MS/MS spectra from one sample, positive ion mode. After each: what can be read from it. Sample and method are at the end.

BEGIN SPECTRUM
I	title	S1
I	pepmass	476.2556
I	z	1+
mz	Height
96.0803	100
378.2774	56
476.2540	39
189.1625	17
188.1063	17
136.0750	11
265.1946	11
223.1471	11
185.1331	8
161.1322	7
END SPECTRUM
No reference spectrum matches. No formula scored well. Precursor loses H3PO4 to 378.2774. Fragments with one fitting formula: 161.1322 C12H17+, 136.0750 C8H10NO+, 96.0803 C6H10N+. RT = 507 s

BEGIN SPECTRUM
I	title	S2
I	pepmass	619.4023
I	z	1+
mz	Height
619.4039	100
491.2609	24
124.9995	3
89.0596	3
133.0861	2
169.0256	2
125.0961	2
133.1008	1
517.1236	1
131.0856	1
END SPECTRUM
Ion formula C30H60NaO11+; adduct and structure open. This ion alone may not settle the call. RT = 513 s

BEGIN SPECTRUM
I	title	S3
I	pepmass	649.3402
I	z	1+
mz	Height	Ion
649.3378	100	precursor
487.2863	16	C23H44NaO9+
577.3553	7
521.2700	5
488.2850	2
347.0929	1	C12H20NaO10+
END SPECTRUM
Ion C29H54NaO14+, likely [M+Na]+ of C29H54O14; structure open. Class: Glycerolipids. Estimated probability 0.96. RT = 513 s

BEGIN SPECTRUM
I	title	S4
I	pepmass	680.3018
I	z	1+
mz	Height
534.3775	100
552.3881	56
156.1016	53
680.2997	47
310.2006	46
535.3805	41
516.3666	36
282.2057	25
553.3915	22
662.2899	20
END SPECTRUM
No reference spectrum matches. No formula scored well. Precursor loses H2O to 662.2899. Fragments with one fitting formula: 156.1016 C8H14NO2+. RT = 515 s

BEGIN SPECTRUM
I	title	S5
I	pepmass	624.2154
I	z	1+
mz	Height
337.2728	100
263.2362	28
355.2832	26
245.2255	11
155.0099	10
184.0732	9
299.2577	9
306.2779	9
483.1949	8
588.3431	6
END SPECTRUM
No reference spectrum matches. No formula scored well. RT = 519 s

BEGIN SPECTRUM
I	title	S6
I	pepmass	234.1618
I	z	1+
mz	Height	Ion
234.1613	100	precursor
163.1477	23
198.1848	19	C12H24NO+ (HCl lost)
181.1582	13
83.0851	8	C6H11+
97.1007	8	C7H13+
114.0909	6	C6H12NO+
128.1066	4	C7H14NO+
100.0753	4	C5H10NO+
111.0800	4	C7H11O+
END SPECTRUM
Best ion formula, uncertain: C12H25ClNO+. Estimated probability 0.79. RT = 522 s

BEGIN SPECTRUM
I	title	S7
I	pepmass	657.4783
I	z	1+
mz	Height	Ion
59.0488	100	C3H7O+
117.0905	84	C6H13O2+
529.2958	33
493.3372	22
115.0748	18	C6H11O2+
401.1895	18
175.1324	16	C9H19O3+
133.0855	12	C6H13O3+
185.1531	11	C11H21O2+
101.0960	11	C6H13O+
END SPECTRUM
Likely PPG (11), CC(O)COC(C)COC(C)COC(C)COC(C)COC(C)COC(C)COC(C)COC(C)COC(C)COC(C)CO (C33H68O12, [M+H]+). Class: Organooxygen compounds. Estimated probability 0.83. RT = 525 s.
Ranked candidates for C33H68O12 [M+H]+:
PPG (11), CC(O)COC(C)COC(C)COC(C)COC(C)COC(C)COC(C)COC(C)COC(C)COC(C)COC(C)CO: 83%
none of these: 17%

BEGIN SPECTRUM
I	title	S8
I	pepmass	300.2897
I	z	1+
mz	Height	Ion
300.2894	100	precursor
104.0704	4	C4H10NO2+
282.1892	1
200.1522	1
240.1387	1
282.1547	1
71.0853	1	C5H11+
END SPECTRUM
Ion C18H38NO2+, likely [M+H]+ of C18H37NO2; structure open. Estimated probability 0.76. RT = 530 s.
Ranked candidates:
tetradecyl 4-aminobutanoate, CCCCCCCCCCCCCCOC(=O)CCCN as [M+H]+: 13%
carboxymethyl-dimethyl-tetradecylazanium, CCCCCCCCCCCCCC[N+](C)(C)CC(=O)O as [M]+: 3%
laurcetium, CCCCCCCCCCCC[N+](C)(C)CC(=O)OCC as [M]+: 3%
none of these: 81%

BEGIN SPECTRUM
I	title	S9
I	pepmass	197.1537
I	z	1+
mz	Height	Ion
197.1542	100	precursor
141.0908	47	C8H13O2+ (C4H8 lost)
141.0544	15
179.1065	11
187.0541	4
191.0488	3
185.0386	3
57.0702	3	C4H9+
123.0439	2
169.1010	2
END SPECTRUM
Ion C12H21O2+, likely [M+H]+ of C12H20O2; structure open. A better scan would help confirm this. Estimated probability 0.90. RT = 531 s.
Ranked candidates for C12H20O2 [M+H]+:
2-tert-butyl-5,5-dimethylcyclohexane-1,3-dione, CC1(C)CC(=O)C(C(C)(C)C)C(=O)C1: 11%
none of these: 89%

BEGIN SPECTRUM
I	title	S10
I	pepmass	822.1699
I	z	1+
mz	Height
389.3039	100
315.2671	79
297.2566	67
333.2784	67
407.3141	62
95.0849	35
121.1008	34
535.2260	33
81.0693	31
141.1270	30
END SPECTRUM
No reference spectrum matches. No formula scored well. Fragments with one fitting formula: 141.1270 C9H17O+, 121.1008 C9H13+, 95.0849 C7H11+, 81.0693 C6H9+. RT = 539 s

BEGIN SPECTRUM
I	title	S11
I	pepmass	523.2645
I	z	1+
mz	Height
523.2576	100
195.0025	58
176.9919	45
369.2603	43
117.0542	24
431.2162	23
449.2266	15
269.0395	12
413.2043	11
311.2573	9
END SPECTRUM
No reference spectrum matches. No formula scored well. Fragments with one fitting formula: 117.0542 C5H9O3+. RT = 545 s

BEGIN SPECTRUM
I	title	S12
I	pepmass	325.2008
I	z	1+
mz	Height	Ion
237.1117	100	C13H17O4+ (C5H12O lost)
209.1168	49	C12H17O3+
269.1374	16	C14H21O5+ (C4H8 lost)
143.0101	11
98.9839	8
251.1450	8
71.0851	5	C5H11+
85.1008	4	C6H13+
293.1774	4
END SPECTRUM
Ion C18H29O5+, likely [M+H]+ of C18H28O5; structure open. A better scan would help confirm this. Estimated probability 0.78. RT = 545 s

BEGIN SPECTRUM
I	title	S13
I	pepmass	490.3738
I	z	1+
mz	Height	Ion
490.3724	100	precursor
104.1065	43	C5H14NO+
132.1015	13	C6H14NO2+
105.1096	2
END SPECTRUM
Likely LDGCC 16:0, CCCCCCCCCCCCCCCC(=O)OCC(O)COC(OCC[N+](C)(C)C)C(=O)[O-] or a close isomer (C26H51NO7, [M+H]+). Estimated probability 0.84. RT = 552 s.
Ranked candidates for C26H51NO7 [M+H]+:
LDGCC 16:0, CCCCCCCCCCCCCCCC(=O)OCC(O)COC(OCC[N+](C)(C)C)C(=O)[O-]: 84%
none of these: 16%

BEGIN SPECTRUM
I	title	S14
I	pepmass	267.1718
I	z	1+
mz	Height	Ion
98.9836	100	H4O4P+
267.1723	94	precursor
249.1838	37
207.1369	15
239.1424	14
235.1307	14
137.0958	10	C9H13O+
225.1274	10
193.1210	9
221.1325	9
END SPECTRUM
Ion C12H28O4P+, likely [M+H]+ of C12H27O4P; structure open. Class: Organic phosphoric acids and derivatives. Estimated probability 0.78. RT = 554 s.
Ranked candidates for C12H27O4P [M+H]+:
Tributyl phosphate, CCCCOP(=O)(OCCCC)OCCCC: 43%
Triisobutyl phosphate, CC(C)COP(=O)(OCC(C)C)OCC(C)C: 4%
none of these: 53%

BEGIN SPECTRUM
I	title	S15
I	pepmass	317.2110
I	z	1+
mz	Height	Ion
317.2097	100	precursor
74.0597	6
160.0878	6	C11H12O+•
299.2002	6	C20H27O2+ (H2O lost)
190.0983	5	C12H14O2+•
299.1645	4
271.2044	4	C19H27O+ (CH2O2 lost)
285.1474	3
243.1382	3	C16H19O2+ (C4H10O lost)
285.1840	3	C19H25O2+ (CH4O lost)
END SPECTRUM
Ion C20H29O3+, likely [M+H]+ of C20H28O3; structure open. Estimated probability 0.80. RT = 554 s

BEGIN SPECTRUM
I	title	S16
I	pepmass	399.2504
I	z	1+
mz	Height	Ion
231.0621	100	C6H16O7P+
133.0854	83	C6H13O3+
89.0592	80	C4H9O2+
124.9993	66	C2H6O4P+
169.0255	42	C4H10O5P+
71.0851	32	C5H11+
85.1007	31	C6H13+
187.0359	22	C4H12O6P+
57.0695	16	C4H9+
98.9837	13	H4O4P+
END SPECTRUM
[M+H]+ of C18H39O7P; a weak lead is 2-[2-(2-dodecoxyethoxy)ethoxy]ethyl dihydrogen phosphate, CCCCCCCCCCCCOCCOCCOCCOP(=O)(O)O or something close to it. Class: Organic phosphoric acids and derivatives. Estimated probability 0.51. RT = 567 s.
Ranked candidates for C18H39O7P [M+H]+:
2-[2-(2-dodecoxyethoxy)ethoxy]ethyl dihydrogen phosphate, CCCCCCCCCCCCOCCOCCOCCOP(=O)(O)O: 39%
none of these: 61%

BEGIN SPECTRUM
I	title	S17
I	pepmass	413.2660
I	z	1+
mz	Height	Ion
231.0622	100	C6H16O7P+
133.0855	57	C6H13O3+
89.0593	39	C4H9O2+
124.9994	18	C2H6O4P+
169.0256	13	C4H10O5P+
71.0851	10	C5H11+
85.1007	10	C6H13+
187.0360	7	C4H12O6P+
143.0100	6	C2H8O5P+
57.0696	5	C4H9+
END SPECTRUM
[M+H]+ of C19H41O7P; a weak lead is 2-[2-(2-tridecoxyethoxy)ethoxy]ethyl dihydrogen phosphate, CCCCCCCCCCCCCOCCOCCOCCOP(=O)(O)O or something close to it. Class: Organic phosphoric acids and derivatives. Estimated probability 0.51. RT = 567 s.
Ranked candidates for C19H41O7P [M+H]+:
2-[2-(2-tridecoxyethoxy)ethoxy]ethyl dihydrogen phosphate, CCCCCCCCCCCCCOCCOCCOCCOP(=O)(O)O: 37%
CC(C)CCCCCCCCCCOCCOCCOCCOP(=O)(O)O: 23%
CCCCCCCCCCCCCOP(=O)(O)OCCOCCOCCO: 3%
none of these: 37%

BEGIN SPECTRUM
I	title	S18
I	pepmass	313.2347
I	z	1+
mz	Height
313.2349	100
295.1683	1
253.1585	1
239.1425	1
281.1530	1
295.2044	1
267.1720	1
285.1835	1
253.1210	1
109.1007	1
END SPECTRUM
Best ion formula, uncertain: C16H34NaO4+. This ion alone may not settle the call. RT = 568 s

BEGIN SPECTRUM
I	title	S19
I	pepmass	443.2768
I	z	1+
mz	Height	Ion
124.9994	100	C2H6O4P+
89.0592	79	C4H9O2+
169.0256	62	C4H10O5P+
275.0883	45	C8H20O8P+
133.0855	38	C6H13O3+
71.0851	21	C5H11+
85.1007	20	C6H13+
231.0623	19	C6H16O7P+
177.1117	18	C8H17O4+
213.0517	13	C6H14O6P+
END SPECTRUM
[M+H]+ of C20H43O8P; a weak lead is CCCCCCCCCCCCOCCOCCOCCOCCOP(=O)(O)O or something close to it. Class: Organic phosphoric acids and derivatives. Estimated probability 0.65. RT = 571 s.
Ranked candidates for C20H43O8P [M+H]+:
CCCCCCCCCCCCOCCOCCOCCOCCOP(=O)(O)O: 65%
none of these: 35%

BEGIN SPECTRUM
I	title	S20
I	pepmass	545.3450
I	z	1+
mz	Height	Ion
124.9993	100	C2H6O4P+
169.0255	84	C4H10O5P+
133.0855	48	C6H13O3+
89.0592	43	C4H9O2+
363.1403	42	C12H28O10P+
71.0851	25	C5H11+
213.0518	25	C6H14O6P+
545.3466	23	precursor
257.0776	23	C8H18O7P+
85.1007	23	C6H13+
END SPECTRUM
[M+H]+ of C25H53O10P; a weak lead is CCCCCCCCCCCCCOCCOCCOCCOCCOCCOCCOP(=O)(O)O or something close to it. Class: Organic phosphoric acids and derivatives. Estimated probability 0.51. RT = 574 s.
Ranked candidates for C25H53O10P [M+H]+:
CCCCCCCCCCCCCOCCOCCOCCOCCOCCOCCOP(=O)(O)O: 18%
CC(C)CCCCCCCCCCOCCOCCOCCOCCOCCOCCOP(=O)(O)O: 8%
none of these: 74%

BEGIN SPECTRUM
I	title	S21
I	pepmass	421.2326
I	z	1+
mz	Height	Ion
421.2312	100	precursor
321.1430	40	C12H27NaO6P+
341.2654	20	C18H38NaO4+ (HPO3 lost)
146.9814	19	C2H5NaO4P+
221.0545	9	C6H15NaO5P+
203.0441	6	C6H13NaO4P+
227.2000	5	C14H27O2+
275.2003	1
97.0644	1
147.1167	1
END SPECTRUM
Likely Tri(butoxyethyl)phosphate, CCCCOCCOP(=O)(OCCOCCCC)OCCOCCCC or a close isomer (C18H39O7P, [M+Na]+). Estimated probability 0.78. RT = 576 s.
Ranked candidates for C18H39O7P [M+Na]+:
Tri(butoxyethyl)phosphate, CCCCOCCOP(=O)(OCCOCCCC)OCCOCCCC: 32%
tris(6-hydroxyhexyl) phosphate, O=P(OCCCCCCO)(OCCCCCCO)OCCCCCCO: 14%
tris[2-(2-methylpropoxy)ethyl] phosphate, CC(C)COCCOP(=O)(OCCOCC(C)C)OCCOCC(C)C: 5%
none of these: 49%

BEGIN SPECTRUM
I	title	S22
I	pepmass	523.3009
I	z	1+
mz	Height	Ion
523.2999	100	precursor
443.3336	44	C23H48NaO6+ (HPO3 lost)
323.0860	22	C10H21NaO8P+
381.2967	4	C21H42NaO4+
505.2891	2	C23H47NaO8P+ (H2O lost)
END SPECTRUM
Ion C23H49NaO9P+, likely [M+Na]+ of C23H49O9P; structure open. Class: Organic phosphoric acids and derivatives. Estimated probability 0.84. RT = 576 s.
Ranked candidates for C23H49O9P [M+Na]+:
CCCCCCCCCCCCCOCCOCCOCCOCCOCCOP(=O)(O)O: 32%
CC(C)CCCCCCCCCCOCCOCCOCCOCCOCCOP(=O)(O)O (in silico): 5%
none of these: 63%

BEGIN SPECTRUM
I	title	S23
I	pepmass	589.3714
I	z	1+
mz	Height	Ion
124.9994	100	C2H6O4P+
169.0256	78	C4H10O5P+
133.0855	45	C6H13O3+
89.0593	37	C4H9O2+
213.0517	24	C6H14O6P+
85.1007	21	C6H13+
71.0851	21	C5H11+
257.0778	20	C8H18O7P+
407.1665	14	C14H32O11P+
177.1117	13	C8H17O4+
END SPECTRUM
Ion C27H58O11P+, likely [M+H]+ of C27H57O11P; structure open. Class: Organic phosphoric acids and derivatives. Estimated probability 0.80. RT = 577 s.
Ranked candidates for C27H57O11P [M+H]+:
CCCCCCCCCCCCCOCCOCCOCCOCCOCCOCCOCCOP(=O)(O)O (in silico): 6%
CC(C)CCCCCCCCCCOCCOCCOCCOCCOCCOCCOCCOP(=O)(O)O (in silico): 4%
none of these: 90%

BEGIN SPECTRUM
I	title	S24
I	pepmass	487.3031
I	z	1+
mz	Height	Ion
124.9995	100	C2H6O4P+
169.0258	74	C4H10O5P+
89.0593	55	C4H9O2+
133.0856	44	C6H13O3+
319.1147	21	C10H24O9P+
85.1008	19	C6H13+
71.0852	19	C5H11+
213.0520	18	C6H14O6P+
257.0782	12	C8H18O7P+
231.0623	11	C6H16O7P+
END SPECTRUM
[M+H]+ of C22H47O9P; a weak lead is CCCCCCCCCCCCOCCOCCOCCOCCOCCOP(=O)(O)O or something close to it. Class: Organic phosphoric acids and derivatives. Estimated probability 0.66. RT = 577 s.
Ranked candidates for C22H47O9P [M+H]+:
CCCCCCCCCCCCOCCOCCOCCOCCOCCOP(=O)(O)O: 66%
none of these: 34%

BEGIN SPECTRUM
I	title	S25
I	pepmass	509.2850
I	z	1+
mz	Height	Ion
509.2834	100	precursor
429.3174	60	C22H46NaO6+ (HPO3 lost)
323.0856	20	C10H21NaO8P+
227.2000	14	C14H27O2+
367.2807	9	C20H40NaO4+
430.3207	7
491.2736	4	C22H45NaO8P+ (H2O lost)
411.3067	2
END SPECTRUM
[M+Na]+ of C22H47O9P; a weak lead is CCCCCCCCCCCCOCCOCCOCCOCCOCCOP(=O)(O)O or something close to it. Estimated probability 0.62. RT = 578 s.
Ranked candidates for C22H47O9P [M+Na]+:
CCCCCCCCCCCCOCCOCCOCCOCCOCCOP(=O)(O)O: 62%
none of these: 38%

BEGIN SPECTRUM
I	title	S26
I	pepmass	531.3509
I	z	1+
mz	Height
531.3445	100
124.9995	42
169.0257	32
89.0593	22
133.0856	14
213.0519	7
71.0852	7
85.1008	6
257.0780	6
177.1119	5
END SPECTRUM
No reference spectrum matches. No formula scored well. Fragments with one fitting formula: 133.0856 C6H13O3+, 89.0593 C4H9O2+, 85.1008 C6H13+, 71.0852 C5H11+. Often a marker: 133.0856 (polyethylene glycol unit), 89.0593 (polyethylene glycol unit); isomers are possible. RT = 578 s

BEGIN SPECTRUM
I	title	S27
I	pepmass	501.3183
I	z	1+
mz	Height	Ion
319.1144	100	C10H24O9P+
133.0855	96	C6H13O3+
124.9994	85	C2H6O4P+
169.0256	74	C4H10O5P+
89.0593	59	C4H9O2+
213.0516	22	C6H14O6P+
71.0851	21	C5H11+
85.1007	19	C6H13+
257.0778	16	C8H18O7P+
275.0886	15	C8H20O8P+
END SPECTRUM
[M+H]+ of C23H49O9P; a weak lead is CCCCCCCCCCCCCOCCOCCOCCOCCOCCOP(=O)(O)O or something close to it. Class: Organic phosphoric acids and derivatives. Estimated probability 0.51. RT = 581 s.
Ranked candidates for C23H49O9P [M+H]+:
CCCCCCCCCCCCCOCCOCCOCCOCCOCCOP(=O)(O)O: 21%
none of these: 79%

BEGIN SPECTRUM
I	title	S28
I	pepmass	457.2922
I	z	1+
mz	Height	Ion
275.0883	100	C8H20O8P+
89.0592	59	C4H9O2+
124.9994	49	C2H6O4P+
169.0255	44	C4H10O5P+
133.0855	41	C6H13O3+
177.1117	23	C8H17O4+
71.0851	15	C5H11+
85.1007	13	C6H13+
231.0623	12	C6H16O7P+
187.0360	11	C4H12O6P+
END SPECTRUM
[M+H]+ of C21H45O8P; a weak lead is CCCCCCCCCCCCCOCCOCCOCCOCCOP(=O)(O)O or something close to it. Class: Organic phosphoric acids and derivatives. Estimated probability 0.51. RT = 581 s.
Ranked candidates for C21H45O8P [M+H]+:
CCCCCCCCCCCCCOCCOCCOCCOCCOP(=O)(O)O: 32%
CC(C)CCCCCCCCCCOCCOCCOCCOCCOP(=O)(O)O (in silico): 3%
none of these: 65%

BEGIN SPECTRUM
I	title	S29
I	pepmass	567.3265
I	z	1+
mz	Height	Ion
567.3257	100	precursor
487.3594	88	C25H52NaO7+ (HPO3 lost)
367.1119	54	C12H25NaO9P+
488.3627	10
425.3226	7	C23H46NaO5+
549.3151	6	C25H51NaO9P+ (H2O lost)
323.0860	5	C10H21NaO8P+
443.3320	3
368.1148	3
469.3469	3
END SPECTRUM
Best ion formula, uncertain: C25H53NaO10P+. Estimated probability 0.68. RT = 582 s.
Ranked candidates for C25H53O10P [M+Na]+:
CCCCCCCCCCCCCOCCOCCOCCOCCOCCOCCOP(=O)(O)O: 33%
CC(C)CCCCCCCCCCOCCOCCOCCOCCOCCOCCOP(=O)(O)O: 5%
none of these: 62%

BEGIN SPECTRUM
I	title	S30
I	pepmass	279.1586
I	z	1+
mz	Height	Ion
149.0230	100	C8H5O3+
95.0850	6	C7H11+
167.0336	4	C8H7O4+
109.1010	4	C8H13+
247.1680	4
251.1420	4
57.0695	3
END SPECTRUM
Ion C16H23O4+, likely [M+H]+ of C16H22O4; structure open. Class: Benzene and substituted derivatives. Estimated probability 0.95. RT = 583 s.
Ranked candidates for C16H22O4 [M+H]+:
Dibutyl phthalate, CCCCOC(=O)c1ccccc1C(=O)OCCCC: 30%
Diisobutyl phthalate, CC(C)COC(=O)c1ccccc1C(=O)OCC(C)C: 17%
none of these: 53%

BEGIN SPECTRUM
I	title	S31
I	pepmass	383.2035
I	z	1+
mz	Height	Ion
383.2028	100	precursor
347.2188	20
327.1407	13	C14H24NaO7+ (C4H8 lost)
109.1008	11	C8H13+
267.1196	7	C12H20NaO5+
187.0359	6
173.1168	5	C9H17O3+
365.2463	4
155.1060	4	C9H15O2+
281.1341	4
END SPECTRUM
Ion formula C18H32NaO7+; adduct and structure open. Estimated probability 0.96. RT = 584 s

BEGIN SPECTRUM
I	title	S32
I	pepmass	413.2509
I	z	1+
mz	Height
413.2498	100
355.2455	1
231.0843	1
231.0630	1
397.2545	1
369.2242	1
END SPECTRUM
Best ion formula, uncertain: C20H38NaO7+. RT = 585 s

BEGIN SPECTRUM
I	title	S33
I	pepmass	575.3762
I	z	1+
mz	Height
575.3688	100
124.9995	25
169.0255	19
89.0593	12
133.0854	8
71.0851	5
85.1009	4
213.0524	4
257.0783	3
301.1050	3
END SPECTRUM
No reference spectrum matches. Candidate ion formulas, none certain: C28H56NaO10+, score 0.23. Fragments with one fitting formula: 133.0854 C6H13O3+, 89.0593 C4H9O2+, 85.1009 C6H13+, 71.0851 C5H11+. Often a marker: 133.0854 (polyethylene glycol unit), 89.0593 (polyethylene glycol unit); isomers are possible. RT = 589 s

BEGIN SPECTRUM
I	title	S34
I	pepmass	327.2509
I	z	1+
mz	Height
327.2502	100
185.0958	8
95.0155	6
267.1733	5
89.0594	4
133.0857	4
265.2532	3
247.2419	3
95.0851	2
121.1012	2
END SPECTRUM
Best ion formula, uncertain: C17H36NaO4+. This ion alone may not settle the call. RT = 593 s

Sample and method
Source given for the study: environmental samples
Mass spectrometer: LTQ Orbitrap Elite
Preparation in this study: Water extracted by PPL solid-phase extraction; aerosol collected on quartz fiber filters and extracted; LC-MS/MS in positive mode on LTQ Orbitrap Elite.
Extract: PPL solid-phase extraction
Setting: surf zone
Material: seawater or river water
Method: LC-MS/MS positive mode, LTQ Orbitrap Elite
Latitude and longitude as deposited: 32.63 N, 117.14 W
Title: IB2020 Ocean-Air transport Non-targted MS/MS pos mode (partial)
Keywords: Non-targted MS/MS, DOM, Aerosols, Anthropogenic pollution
